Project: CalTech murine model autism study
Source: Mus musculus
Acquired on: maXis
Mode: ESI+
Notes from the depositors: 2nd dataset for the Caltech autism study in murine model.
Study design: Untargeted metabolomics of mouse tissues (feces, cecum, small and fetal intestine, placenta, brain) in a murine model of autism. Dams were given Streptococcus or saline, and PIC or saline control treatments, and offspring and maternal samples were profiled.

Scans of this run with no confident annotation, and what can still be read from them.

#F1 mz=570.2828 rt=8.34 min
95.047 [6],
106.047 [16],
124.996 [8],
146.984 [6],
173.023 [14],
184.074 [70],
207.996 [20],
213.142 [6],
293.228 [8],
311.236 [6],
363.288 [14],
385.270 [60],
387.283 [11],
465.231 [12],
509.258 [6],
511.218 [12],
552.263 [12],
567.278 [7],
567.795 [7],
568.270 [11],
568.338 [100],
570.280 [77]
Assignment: The ion is C28H45NO9P+. Likely class: Glycerophospholipids. This scan alone may not settle the call.
Fragment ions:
- m/z 570.280 precursor
- m/z 363.288 C23H39O3+
- m/z 311.236 C22H31O+
- m/z 184.074 C12H10NO+
- m/z 146.984 C4H4O4P+

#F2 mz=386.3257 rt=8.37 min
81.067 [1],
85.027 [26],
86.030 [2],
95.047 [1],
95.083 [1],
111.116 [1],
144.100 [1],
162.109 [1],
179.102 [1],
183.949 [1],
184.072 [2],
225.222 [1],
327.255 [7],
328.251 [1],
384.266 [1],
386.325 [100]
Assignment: The ion is C22H44NO4+. Likely class: Fatty Acyls. This scan alone may not settle the call.
Fragment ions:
- m/z 386.325 precursor
- m/z 144.100 C7H14NO2+
- m/z 85.027 C4H5O2+

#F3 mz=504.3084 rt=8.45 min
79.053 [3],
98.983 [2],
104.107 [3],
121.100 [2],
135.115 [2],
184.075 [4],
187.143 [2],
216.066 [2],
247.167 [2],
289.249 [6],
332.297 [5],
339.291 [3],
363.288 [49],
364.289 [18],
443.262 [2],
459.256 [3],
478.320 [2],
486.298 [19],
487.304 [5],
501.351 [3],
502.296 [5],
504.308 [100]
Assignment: Tentative composition C25H47NO7P+. Likely class: Glycerophospholipids. This scan alone may not settle the call.
Fragment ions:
- m/z 504.308 precursor
- m/z 363.288 C23H39O3+
- m/z 289.249 C20H33O+
- m/z 184.075 C12H10NO+
- m/z 121.100 C9H13+
- m/z 104.107 C5H14NO+

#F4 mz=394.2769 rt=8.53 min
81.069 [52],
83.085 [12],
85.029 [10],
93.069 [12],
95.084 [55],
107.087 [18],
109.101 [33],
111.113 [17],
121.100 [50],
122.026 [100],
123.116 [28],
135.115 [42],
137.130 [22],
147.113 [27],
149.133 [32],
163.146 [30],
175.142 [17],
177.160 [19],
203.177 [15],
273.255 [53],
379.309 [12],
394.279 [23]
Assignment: [M+H]+ of C23H39NO2S; a weak lead is S-geranylgeranyl-cysteine, CC(C)=CCCC(C)=CCCC(C)=CCCC(C)=CCSCC(N)C(=O)O or something close to it.
Possible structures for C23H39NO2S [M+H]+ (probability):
- 34% S-geranylgeranyl-cysteine, CC(C)=CCCC(C)=CCCC(C)=CCCC(C)=CCSCC(N)C(=O)O
- 6% CC(C)=CCCC(C)=CCC(C=C(C)CCC=C(C)C)SCC(N)C(=O)O
- 5% CC(C)=CCCC(C)=CCCC(C)=CCCC(C)=CCNC(CS)C(=O)O
- 3% CC(C)=CCCC(C)=CCCC(C)=CCCC(C)=CCOC(=O)C(N)CS
- 52% none of these
Fragment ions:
- m/z 394.279 precursor
- m/z 273.255 C20H33+
- m/z 203.177 C15H23+
- m/z 163.146 C12H19+
- m/z 135.115 C10H15+
- m/z 123.116 C9H15+
- m/z 122.026 C3H8NO2S+
- m/z 121.100 C9H13+
- m/z 109.101 C8H13+
- m/z 95.084 C7H11+
- m/z 93.069 C7H9+
- m/z 83.085 C6H11+
- m/z 81.069 C6H9+

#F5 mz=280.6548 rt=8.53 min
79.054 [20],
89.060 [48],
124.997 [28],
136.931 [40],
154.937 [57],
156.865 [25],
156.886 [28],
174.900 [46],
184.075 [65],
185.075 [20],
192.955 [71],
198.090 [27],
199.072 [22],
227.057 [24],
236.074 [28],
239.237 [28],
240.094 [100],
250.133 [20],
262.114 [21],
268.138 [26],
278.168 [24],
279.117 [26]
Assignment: Likely inorganic or metal-containing ion. This scan alone may not settle the call.

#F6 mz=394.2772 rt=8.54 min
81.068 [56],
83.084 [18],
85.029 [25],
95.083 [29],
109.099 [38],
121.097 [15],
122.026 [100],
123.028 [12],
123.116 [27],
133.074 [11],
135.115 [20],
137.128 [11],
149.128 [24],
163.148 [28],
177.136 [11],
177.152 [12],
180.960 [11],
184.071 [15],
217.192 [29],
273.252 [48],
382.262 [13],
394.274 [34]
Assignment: The ion is C23H40NO2S+. This scan alone may not settle the call. Much of the strong signal is not assigned to this ion.

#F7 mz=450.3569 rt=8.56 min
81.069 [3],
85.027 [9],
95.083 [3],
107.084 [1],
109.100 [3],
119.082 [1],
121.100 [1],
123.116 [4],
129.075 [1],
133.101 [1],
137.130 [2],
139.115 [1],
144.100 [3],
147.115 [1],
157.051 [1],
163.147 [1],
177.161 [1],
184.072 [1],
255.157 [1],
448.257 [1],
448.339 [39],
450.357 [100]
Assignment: Tentative composition C27H48NO4+.

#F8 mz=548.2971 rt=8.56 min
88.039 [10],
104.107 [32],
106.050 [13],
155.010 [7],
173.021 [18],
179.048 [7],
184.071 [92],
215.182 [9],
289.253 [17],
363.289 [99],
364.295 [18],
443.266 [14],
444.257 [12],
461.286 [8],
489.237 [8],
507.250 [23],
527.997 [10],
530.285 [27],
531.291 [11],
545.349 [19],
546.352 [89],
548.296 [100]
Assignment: Probably LPS 20:3, C26H46NO9P, as [M+H]+.
Fragment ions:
- m/z 548.296 precursor
- m/z 530.285 C26H45NO8P+
- m/z 443.266 C26H37NO5+•
- m/z 364.295 C19H43NO3P+
- m/z 363.289 C23H39O3+
- m/z 184.071 C5H15NO4P+
- m/z 179.048 C13H7O+
- m/z 173.021 C3H10O6P+
- m/z 155.010 C3H8O5P+
- m/z 106.050 C3H8NO3+
- m/z 104.107 C5H14NO+
- m/z 88.039 C3H6NO2+

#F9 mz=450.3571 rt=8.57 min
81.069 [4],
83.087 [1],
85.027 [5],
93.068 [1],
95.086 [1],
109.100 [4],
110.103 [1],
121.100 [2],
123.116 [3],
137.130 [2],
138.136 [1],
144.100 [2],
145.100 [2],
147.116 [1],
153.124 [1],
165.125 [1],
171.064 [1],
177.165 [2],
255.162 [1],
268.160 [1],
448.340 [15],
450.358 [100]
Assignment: Tentative composition C27H48NO4+.

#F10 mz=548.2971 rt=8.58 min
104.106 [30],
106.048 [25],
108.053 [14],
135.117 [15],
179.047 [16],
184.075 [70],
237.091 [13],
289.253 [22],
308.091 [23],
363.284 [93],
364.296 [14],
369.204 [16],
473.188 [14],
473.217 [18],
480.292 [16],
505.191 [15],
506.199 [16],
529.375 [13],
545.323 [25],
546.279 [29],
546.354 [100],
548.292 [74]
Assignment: Tentative composition C26H47NO9P+.

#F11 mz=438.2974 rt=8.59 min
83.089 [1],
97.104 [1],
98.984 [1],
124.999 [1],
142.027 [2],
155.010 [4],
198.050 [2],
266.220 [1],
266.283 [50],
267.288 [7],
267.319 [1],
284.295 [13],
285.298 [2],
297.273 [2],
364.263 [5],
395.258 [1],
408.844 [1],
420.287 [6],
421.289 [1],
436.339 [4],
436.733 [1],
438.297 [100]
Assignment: Tentatively the lipid LPE O-16:1 (C21H44NO6P, [M+H]+). This scan alone may not settle the call.
Fragment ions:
- m/z 438.297 precursor
- m/z 420.287 C21H43NO5P+
- m/z 266.283 C18H36N+
- m/z 155.010 C3H8O5P+

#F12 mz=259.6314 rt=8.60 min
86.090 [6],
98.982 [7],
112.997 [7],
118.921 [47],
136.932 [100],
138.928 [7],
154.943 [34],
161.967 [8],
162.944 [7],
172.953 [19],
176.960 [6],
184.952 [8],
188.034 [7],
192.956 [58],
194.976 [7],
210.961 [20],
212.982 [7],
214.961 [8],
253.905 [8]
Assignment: Likely inorganic or metal-containing ion. This scan alone may not settle the call.

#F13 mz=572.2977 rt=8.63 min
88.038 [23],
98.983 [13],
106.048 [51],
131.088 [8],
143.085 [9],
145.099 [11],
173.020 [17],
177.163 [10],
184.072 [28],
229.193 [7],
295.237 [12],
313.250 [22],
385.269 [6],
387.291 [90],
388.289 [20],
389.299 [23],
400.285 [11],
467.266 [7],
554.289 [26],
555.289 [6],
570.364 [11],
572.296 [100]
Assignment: The ion is C28H47NO9P+.

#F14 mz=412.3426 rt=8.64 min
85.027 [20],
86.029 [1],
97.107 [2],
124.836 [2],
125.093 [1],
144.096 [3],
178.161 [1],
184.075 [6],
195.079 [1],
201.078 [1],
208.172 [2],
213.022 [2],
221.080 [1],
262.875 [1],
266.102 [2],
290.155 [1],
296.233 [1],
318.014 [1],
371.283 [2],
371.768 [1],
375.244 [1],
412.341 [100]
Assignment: Tentative composition C24H46NO4+. This scan alone may not settle the call.
Fragment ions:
- m/z 412.341 precursor
- m/z 85.027 C4H5O2+

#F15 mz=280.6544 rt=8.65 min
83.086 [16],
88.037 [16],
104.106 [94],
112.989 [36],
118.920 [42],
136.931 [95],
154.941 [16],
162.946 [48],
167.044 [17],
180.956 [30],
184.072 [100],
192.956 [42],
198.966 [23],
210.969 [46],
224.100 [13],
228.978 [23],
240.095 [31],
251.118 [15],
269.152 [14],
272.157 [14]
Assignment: Likely inorganic or metal-containing ion.

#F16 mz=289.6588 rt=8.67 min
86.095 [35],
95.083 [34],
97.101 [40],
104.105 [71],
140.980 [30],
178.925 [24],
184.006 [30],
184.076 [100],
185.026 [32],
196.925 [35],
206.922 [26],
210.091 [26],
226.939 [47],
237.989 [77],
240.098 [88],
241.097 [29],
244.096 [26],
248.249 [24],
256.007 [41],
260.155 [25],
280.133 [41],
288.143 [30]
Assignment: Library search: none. No confident formula. Small ions: 86.095 C5H12N+. Often a marker: 86.095 (leucine or isoleucine immonium); isomers are possible.

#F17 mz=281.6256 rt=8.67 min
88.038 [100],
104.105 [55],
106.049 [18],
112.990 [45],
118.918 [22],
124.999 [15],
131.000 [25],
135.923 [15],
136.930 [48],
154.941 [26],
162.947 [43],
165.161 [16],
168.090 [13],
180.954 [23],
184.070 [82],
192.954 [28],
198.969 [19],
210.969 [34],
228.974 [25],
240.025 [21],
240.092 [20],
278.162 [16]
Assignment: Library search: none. No confident formula.

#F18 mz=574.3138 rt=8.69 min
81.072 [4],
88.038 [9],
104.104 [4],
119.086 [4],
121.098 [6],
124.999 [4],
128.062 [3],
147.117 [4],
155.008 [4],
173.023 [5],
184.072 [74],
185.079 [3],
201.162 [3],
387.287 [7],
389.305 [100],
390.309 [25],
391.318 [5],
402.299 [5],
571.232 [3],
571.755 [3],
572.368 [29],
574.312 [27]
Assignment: C28H49NO9P+; most likely C28H48NO9P as [M+H]+. No structure assigned.

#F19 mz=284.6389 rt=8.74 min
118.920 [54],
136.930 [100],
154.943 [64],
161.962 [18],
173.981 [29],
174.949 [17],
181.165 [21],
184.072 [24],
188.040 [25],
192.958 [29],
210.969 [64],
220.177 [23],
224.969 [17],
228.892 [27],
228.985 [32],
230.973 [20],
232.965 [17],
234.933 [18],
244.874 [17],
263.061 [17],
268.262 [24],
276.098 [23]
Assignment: Likely inorganic or metal-containing ion. This scan alone may not settle the call.

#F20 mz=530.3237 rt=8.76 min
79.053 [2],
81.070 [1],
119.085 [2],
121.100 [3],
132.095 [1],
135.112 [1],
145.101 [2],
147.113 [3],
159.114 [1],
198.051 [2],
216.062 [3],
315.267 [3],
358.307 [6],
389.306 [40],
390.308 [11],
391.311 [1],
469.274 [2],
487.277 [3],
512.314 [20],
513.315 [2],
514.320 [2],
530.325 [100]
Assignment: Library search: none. No confident formula. Mass differences fit C2H8NO4P to 389.306. Small ions: 121.100 C9H13+, 119.085 C9H11+.

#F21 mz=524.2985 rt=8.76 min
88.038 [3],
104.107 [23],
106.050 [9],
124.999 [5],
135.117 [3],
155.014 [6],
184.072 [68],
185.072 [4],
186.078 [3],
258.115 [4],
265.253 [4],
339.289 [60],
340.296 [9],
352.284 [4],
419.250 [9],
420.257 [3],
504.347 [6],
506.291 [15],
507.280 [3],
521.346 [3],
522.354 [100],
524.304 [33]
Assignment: The ion is C24H47NO9P+. Likely class: Glycerophospholipids.
Fragment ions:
- m/z 419.250 C21H40O6P+
- m/z 352.284 C21H38NO3+
- m/z 339.289 C21H39O3+
- m/z 184.072 C5H15NO4P+
- m/z 124.999 C2H6O4P+
- m/z 106.050 C3H8NO3+
- m/z 104.107 C5H14NO+

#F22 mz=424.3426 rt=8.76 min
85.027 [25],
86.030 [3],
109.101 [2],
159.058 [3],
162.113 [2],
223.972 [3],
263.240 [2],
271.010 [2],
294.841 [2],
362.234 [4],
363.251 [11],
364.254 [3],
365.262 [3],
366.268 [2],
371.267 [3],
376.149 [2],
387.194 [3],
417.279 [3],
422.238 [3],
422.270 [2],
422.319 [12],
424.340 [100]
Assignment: Tentative composition C25H46NO4+. This scan alone may not settle the call.
